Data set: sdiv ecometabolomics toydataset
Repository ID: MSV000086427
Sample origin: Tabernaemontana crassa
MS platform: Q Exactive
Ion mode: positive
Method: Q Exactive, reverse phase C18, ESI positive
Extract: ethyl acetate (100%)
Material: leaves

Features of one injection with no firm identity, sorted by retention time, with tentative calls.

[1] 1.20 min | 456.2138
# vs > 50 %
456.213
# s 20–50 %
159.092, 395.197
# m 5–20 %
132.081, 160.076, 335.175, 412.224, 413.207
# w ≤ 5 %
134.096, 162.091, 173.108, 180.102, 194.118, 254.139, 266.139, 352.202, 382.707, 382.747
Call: Losses from the precursor: HNCO to 413.207, CO2 to 412.224. Ranked ion formulas (unconfirmed): C24H30N3O6+ 0.14. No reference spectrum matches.

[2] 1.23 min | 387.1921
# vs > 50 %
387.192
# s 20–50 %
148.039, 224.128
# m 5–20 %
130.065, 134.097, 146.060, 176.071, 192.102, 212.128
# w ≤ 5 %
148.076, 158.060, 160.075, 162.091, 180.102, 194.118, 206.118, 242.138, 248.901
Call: [M+H]+ of C21H26N2O5; best candidate, uncertain: COC(=O)C1C(O)CCC2CN3CCC4(O)C(=O)c5ccccc5N4C3CC21.
Ranked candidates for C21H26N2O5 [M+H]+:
COC(=O)C1C(O)CCC2CN3CCC4(O)C(=O)c5ccccc5N4C3CC21 (51%)
not listed (49%)
Peak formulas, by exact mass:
387.192 = precursor
242.138 = C12H20NO4+
224.128 = C12H18NO3+
212.128 = C11H18NO3+
206.118 = C12H16NO2+
194.118 = C11H16NO2+
192.102 = C11H14NO2+
180.102 = C10H14NO2+
176.071 = C10H10NO2+
162.091 = C10H12NO+
160.075 = C10H10NO+
158.060 = C10H8NO+
148.076 = C9H10NO+
148.039 = C8H6NO2+
146.060 = C9H8NO+
134.097 = C9H12N+
130.065 = C9H8N+

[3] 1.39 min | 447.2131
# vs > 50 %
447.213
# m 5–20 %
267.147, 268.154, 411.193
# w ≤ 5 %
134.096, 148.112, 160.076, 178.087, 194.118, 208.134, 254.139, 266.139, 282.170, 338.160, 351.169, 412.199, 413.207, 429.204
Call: Best ion formula, uncertain: C23H31N2O7+.
Peak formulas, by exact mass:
447.213 = precursor
429.204 = C23H29N2O6+ (H2O lost)
411.193 = C23H27N2O5+ (2 H2O lost)
338.160 = C17H24NO6+
282.170 = C15H24NO4+
268.154 = C14H22NO4+
267.147 = C11H23O7+
266.139 = C14H20NO4+
254.139 = C13H20NO4+
208.134 = C12H18NO2+
194.118 = C11H16NO2+
178.087 = C10H12NO2+
160.076 = C10H10NO+
148.112 = C10H14N+
134.096 = C9H12N+

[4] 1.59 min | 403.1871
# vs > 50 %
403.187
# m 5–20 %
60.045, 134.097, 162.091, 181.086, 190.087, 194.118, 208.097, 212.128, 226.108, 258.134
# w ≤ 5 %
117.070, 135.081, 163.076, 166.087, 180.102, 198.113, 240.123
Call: C21H27N2O6+; most likely C21H26N2O6 as [M+H]+. No structure assigned. A better scan would help confirm this.
Peak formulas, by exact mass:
403.187 = precursor
258.134 = C12H20NO5+
240.123 = C12H18NO4+
226.108 = C11H16NO4+
212.128 = C11H18NO3+
208.097 = C11H14NO3+
198.113 = C10H16NO3+
194.118 = C11H16NO2+
190.087 = C11H12NO2+
181.086 = C10H13O3+
180.102 = C10H14NO2+
166.087 = C9H12NO2+
163.076 = C10H11O2+
162.091 = C10H12NO+
135.081 = C9H11O+
134.097 = C9H12N+
117.070 = C9H9+
60.045 = C2H6NO+

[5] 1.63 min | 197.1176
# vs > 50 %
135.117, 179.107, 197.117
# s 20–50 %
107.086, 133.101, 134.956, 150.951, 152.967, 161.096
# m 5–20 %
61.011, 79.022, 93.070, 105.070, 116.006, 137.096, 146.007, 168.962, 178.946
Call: [M+H]+ of C11H16O3; best candidate, uncertain: Loliolide, CC1(C)CC(O)CC2(C)OC(=O)C=C12.
Ranked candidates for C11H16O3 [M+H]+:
Loliolide, CC1(C)CC(O)CC2(C)OC(=O)C=C12 (58%)
8-hydroxy-5,5-dimethyl-4-oxatricyclo[5.2.1.02,6]decan-3-one, CC1(C)OC(=O)C2C3CC(O)C(C3)C21 (7%)
CC(C)(O)C1C2CC3OC(=O)C1C3C2 (3%)
not listed (32%)
Peak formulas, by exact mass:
197.117 = precursor
179.107 = C11H15O2+ (H2O lost)
161.096 = C11H13O+ (2 H2O lost)
137.096 = C9H13O+ (C2H4O2 lost)
135.117 = C10H15+ (CH2O3 lost)
133.101 = C10H13+ (CH2O2 + H2O lost)
107.086 = C8H11+ (C3H6O3 lost)
105.070 = C8H9+ (C3H8O3 lost)
93.070 = C7H9+

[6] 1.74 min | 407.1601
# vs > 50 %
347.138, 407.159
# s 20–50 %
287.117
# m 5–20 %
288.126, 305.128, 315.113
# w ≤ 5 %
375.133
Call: Best ion formula, uncertain: C21H24N2NaO5+. This ion alone may not settle the call.
Peak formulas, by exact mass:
407.159 = precursor
375.133 = C20H20N2NaO4+ (CH4O lost)
347.138 = C19H20N2NaO3+ (C2H4O2 lost)
288.126 = C16H18NO4+

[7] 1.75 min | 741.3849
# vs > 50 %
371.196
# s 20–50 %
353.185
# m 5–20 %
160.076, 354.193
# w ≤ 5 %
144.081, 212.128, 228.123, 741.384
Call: C42H53N4O8+; most likely C21H26N2O4 as [2M+H]+. No structure assigned. This ion alone may not settle the call.
Peak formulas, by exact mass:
741.384 = precursor
354.193 = C18H28NO6+
160.076 = C10H10NO+

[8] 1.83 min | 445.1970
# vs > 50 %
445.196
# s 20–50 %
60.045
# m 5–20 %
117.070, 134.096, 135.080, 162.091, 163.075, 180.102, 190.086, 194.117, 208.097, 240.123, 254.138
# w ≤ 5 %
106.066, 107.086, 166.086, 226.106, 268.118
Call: C23H29N2O7+; most likely C23H28N2O7 as [M+H]+. No structure assigned. A better scan would help confirm this.
Ranked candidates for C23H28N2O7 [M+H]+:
COC(=O)N1c2c(O)cccc2C23CC[N+]4([O-])CCCC5(CCC12C(O)(C(=O)OC)C5)C34 (in silico) (10%)
COC(=O)N1c2ccc(O)cc2C23CC[N+]4([O-])CCCC5(CCC12C(O)(C(=O)OC)C5)C34 (in silico) (3%)
not listed (87%)
Peak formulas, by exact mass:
445.196 = precursor
268.118 = C13H18NO5+
254.138 = C13H20NO4+
240.123 = C12H18NO4+
208.097 = C11H14NO3+
194.117 = C11H16NO2+
190.086 = C11H12NO2+
180.102 = C10H14NO2+
166.086 = C9H12NO2+
163.075 = C10H11O2+
162.091 = C10H12NO+
135.080 = C9H11O+
134.096 = C9H12N+
117.070 = C9H9+
107.086 = C8H11+
106.066 = C7H8N+
60.045 = C2H6NO+

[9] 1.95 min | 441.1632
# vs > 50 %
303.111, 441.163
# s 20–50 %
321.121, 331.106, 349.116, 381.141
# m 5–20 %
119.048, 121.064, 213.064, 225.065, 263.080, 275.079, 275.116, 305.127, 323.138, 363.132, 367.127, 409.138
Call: Losses from the precursor: CH4O to 409.138, C2H4O2 to 381.141. No formula scored well. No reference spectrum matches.

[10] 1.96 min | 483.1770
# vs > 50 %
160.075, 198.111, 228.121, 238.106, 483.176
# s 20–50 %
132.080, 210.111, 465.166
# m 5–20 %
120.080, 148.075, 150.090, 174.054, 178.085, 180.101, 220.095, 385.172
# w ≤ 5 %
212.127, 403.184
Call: Losses from the precursor: H2O to 465.166. Ranked ion formulas (unconfirmed): C23H28N2NaO8+ 0.09. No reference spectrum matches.

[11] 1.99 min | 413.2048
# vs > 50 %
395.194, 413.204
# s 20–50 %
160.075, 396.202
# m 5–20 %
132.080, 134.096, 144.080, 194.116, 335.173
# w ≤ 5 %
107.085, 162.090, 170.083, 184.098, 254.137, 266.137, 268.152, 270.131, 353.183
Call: Losses from the precursor: H2O to 395.194. Ranked ion formulas (unconfirmed): C18H29N4O7+ 0.19; C21H30N2NaO5+ 0.17. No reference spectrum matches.

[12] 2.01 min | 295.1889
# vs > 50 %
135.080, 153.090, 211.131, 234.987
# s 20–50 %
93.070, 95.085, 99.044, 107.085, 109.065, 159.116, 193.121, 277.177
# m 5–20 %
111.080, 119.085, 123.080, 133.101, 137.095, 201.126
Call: C17H27O4+; most likely C17H26O4 as [M+H]+. No structure assigned.
Peak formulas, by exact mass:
193.121 = C12H17O2+
135.080 = C9H11O+
133.101 = C10H13+
123.080 = C8H11O+
119.085 = C9H11+
111.080 = C7H11O+
109.065 = C7H9O+
107.085 = C8H11+
99.044 = C5H7O2+
95.085 = C7H11+
93.070 = C7H9+

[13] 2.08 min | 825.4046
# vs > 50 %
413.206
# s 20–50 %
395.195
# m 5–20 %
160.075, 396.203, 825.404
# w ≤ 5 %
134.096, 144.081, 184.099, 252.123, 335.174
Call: Best ion formula, uncertain: C46H57N4O10+. This ion alone may not settle the call.
Peak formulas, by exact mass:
825.404 = precursor
396.203 = C20H30NO7+
160.075 = C10H10NO+

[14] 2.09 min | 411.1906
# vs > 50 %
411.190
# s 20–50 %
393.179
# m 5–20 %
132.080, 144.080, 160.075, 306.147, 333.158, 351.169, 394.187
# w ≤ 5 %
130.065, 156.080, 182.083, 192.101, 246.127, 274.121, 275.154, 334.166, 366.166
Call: C23H27N2O5+; most likely C23H26N2O5 as [M+H]+. No structure assigned.
Peak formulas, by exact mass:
411.190 = precursor
393.179 = C23H25N2O4+ (H2O lost)
351.169 = C21H23N2O3+ (C2H4O2 lost)
334.166 = C18H24NO5+ (C5H3N lost)
275.154 = C19H19N2+
246.127 = C18H16N+
192.101 = C11H14NO2+
182.083 = C9H12NO3+
160.075 = C10H10NO+
156.080 = C11H10N+
144.080 = C10H10N+
132.080 = C9H10N+
130.065 = C9H8N+

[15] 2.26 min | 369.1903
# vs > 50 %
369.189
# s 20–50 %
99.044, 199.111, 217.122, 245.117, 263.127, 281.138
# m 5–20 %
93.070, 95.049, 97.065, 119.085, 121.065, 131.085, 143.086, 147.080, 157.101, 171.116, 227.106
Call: C19H29O7+; most likely C19H28O7 as [M+H]+. No structure assigned. Class: Prenol lipids.
Peak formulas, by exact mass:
369.189 = precursor
281.138 = C15H21O5+ (C4H8O2 lost)
263.127 = C15H19O4+
217.122 = C14H17O2+
199.111 = C14H15O+
171.116 = C13H15+
157.101 = C12H13+
147.080 = C10H11O+
143.086 = C11H11+
131.085 = C10H11+
121.065 = C8H9O+
119.085 = C9H11+
99.044 = C5H7O2+
97.065 = C6H9O+
95.049 = C6H7O+
93.070 = C7H9+

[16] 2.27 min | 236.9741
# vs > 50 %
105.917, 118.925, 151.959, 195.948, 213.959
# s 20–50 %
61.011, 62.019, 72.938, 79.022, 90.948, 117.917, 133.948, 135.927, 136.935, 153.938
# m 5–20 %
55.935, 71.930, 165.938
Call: Reads as inorganic or metal-containing ion.

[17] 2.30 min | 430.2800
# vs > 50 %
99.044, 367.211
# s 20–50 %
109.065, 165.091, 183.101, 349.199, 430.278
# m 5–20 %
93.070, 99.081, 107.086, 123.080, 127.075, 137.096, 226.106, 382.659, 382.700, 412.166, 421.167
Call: Fragments with one fitting formula: 107.086 C8H11+, 93.070 C7H9+. Ranked ion formulas (unconfirmed): C22H40NO7+ 0.36. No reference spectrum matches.

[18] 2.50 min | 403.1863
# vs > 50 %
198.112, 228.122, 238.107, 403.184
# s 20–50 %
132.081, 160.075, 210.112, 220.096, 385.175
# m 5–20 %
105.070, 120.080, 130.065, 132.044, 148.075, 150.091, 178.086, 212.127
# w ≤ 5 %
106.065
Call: Best ion formula, uncertain: C21H27N2O6+.
Peak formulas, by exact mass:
403.184 = precursor
385.175 = C21H25N2O5+ (H2O lost)
238.107 = C12H16NO4+
228.122 = C11H18NO4+
220.096 = C12H14NO3+
210.112 = C11H16NO3+
198.112 = C10H16NO3+
178.086 = C10H12NO2+
160.075 = C10H10NO+
150.091 = C9H12NO+
148.075 = C9H10NO+
132.081 = C9H10N+
132.044 = C8H6NO+
130.065 = C9H8N+
120.080 = C8H10N+
106.065 = C7H8N+
105.070 = C8H9+

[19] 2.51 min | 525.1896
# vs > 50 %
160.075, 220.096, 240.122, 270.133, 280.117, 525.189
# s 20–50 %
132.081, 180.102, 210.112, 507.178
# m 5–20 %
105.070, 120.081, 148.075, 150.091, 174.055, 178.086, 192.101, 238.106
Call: Losses from the precursor: H2O to 507.178. Fragments with one fitting formula: 105.070 C8H9+. Ranked ion formulas (unconfirmed): C27H29N2O9+ 0.10. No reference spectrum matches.

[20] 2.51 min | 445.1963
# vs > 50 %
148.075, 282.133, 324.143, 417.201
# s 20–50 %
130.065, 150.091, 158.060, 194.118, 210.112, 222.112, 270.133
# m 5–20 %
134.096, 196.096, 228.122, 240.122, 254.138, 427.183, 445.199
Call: Losses from the precursor: CO to 417.201. Ranked ion formulas (unconfirmed): C23H29N2O7+ 0.46; C21H30N2NaO7+ 0.14. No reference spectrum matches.

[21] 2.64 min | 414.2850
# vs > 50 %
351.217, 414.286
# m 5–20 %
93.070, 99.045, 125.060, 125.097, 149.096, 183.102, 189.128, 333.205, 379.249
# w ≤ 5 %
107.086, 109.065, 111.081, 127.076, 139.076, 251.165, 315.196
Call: Best ion formula, uncertain: C22H40NO6+. This spectrum alone may not be enough to confirm it.
Ranked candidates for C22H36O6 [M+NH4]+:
CC(C)(C)c1cc(CCC(=O)OCC(CO)(CO)CO)cc(C(C)(C)C)c1O (34%)
not listed (66%)
Peak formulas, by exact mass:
414.286 = precursor
379.249 = C22H35O5+ (H2O + NH3 lost)
351.217 = C20H31O5+ (C2H9NO lost)
333.205 = C20H29O4+ (C2H11NO2 lost)
315.196 = C20H27O3+ (C2H13NO3 lost)
251.165 = C15H23O3+
189.128 = C13H17O+
183.102 = C10H15O3+
149.096 = C10H13O+
139.076 = C8H11O2+
127.076 = C7H11O2+
125.097 = C8H13O+
125.060 = C7H9O2+
109.065 = C7H9O+
107.086 = C8H11+
99.045 = C5H7O2+
93.070 = C7H9+

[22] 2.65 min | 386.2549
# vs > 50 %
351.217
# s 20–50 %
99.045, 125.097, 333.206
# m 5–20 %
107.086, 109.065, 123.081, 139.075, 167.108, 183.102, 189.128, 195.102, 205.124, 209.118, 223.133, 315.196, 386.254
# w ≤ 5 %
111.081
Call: Best ion formula, uncertain: C20H36NO6+.
Peak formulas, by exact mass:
386.254 = precursor
351.217 = C20H31O5+ (H2O + NH3 lost)
333.206 = C20H29O4+ (2 H2O + NH3 lost)
315.196 = C20H27O3+ (H9NO3 lost)
223.133 = C13H19O3+
209.118 = C12H17O3+
205.124 = C13H17O2+
195.102 = C11H15O3+
189.128 = C13H17O+
183.102 = C10H15O3+
167.108 = C10H15O2+
139.075 = C8H11O2+
125.097 = C8H13O+
123.081 = C8H11O+
111.081 = C7H11O+
109.065 = C7H9O+
107.086 = C8H11+
99.045 = C5H7O2+

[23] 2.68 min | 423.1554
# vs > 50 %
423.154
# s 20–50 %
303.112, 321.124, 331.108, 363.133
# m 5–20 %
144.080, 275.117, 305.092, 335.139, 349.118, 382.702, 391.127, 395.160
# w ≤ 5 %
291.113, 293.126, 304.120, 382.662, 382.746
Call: C23H23N2O6+; most likely C23H22N2O6 as [M+H]+. No structure assigned.
Peak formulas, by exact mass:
423.154 = precursor
395.160 = C22H23N2O5+ (CO lost)
391.127 = C22H19N2O5+ (CH4O lost)
363.133 = C21H19N2O4+ (C2H4O2 lost)
349.118 = C20H17N2O4+ (C3H6O2 lost)
335.139 = C20H19N2O3+ (C3H4O3 lost)
331.108 = C20H15N2O3+ (C3H8O3 lost)
321.124 = C19H17N2O3+
305.092 = C18H13N2O3+
304.120 = C16H18NO5+
303.112 = C19H15N2O2+
291.113 = C18H15N2O2+
144.080 = C10H10N+

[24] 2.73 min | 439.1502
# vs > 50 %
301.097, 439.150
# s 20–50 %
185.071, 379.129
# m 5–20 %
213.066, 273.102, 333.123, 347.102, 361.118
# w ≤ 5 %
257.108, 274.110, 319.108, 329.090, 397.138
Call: Losses from the precursor: C2H4O2 to 379.129. Ranked ion formulas (unconfirmed): C23H23N2O7+ 0.19. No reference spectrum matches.

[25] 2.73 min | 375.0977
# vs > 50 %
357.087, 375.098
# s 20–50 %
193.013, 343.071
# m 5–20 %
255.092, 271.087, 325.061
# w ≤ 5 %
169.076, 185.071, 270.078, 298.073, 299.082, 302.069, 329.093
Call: Best ion formula, uncertain: C21H15N2O5+.
Ranked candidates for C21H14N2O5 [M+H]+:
N=c1ccc2c(-c3ccc(C(=O)O)cc3C(=O)O)c3ccc(N)cc3oc-2c1 (17%)
2-(3-amino-6-iminoxanthen-9-yl)terephthalic acid, N=c1ccc2c(-c3cc(C(=O)O)ccc3C(=O)O)c3ccc(N)cc3oc-2c1 (6%)
not listed (77%)
Peak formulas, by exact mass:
375.098 = precursor
357.087 = C21H13N2O4+ (H2O lost)
343.071 = C20H11N2O4+ (CH4O lost)
329.093 = C20H13N2O3+ (CH2O2 lost)
299.082 = C19H11N2O2+ (C2H4O3 lost)
271.087 = C18H11N2O+
270.078 = C15H12NO4+
255.092 = C18H11N2+
193.013 = C9H5O5+
185.071 = C11H9N2O+
169.076 = C11H9N2+
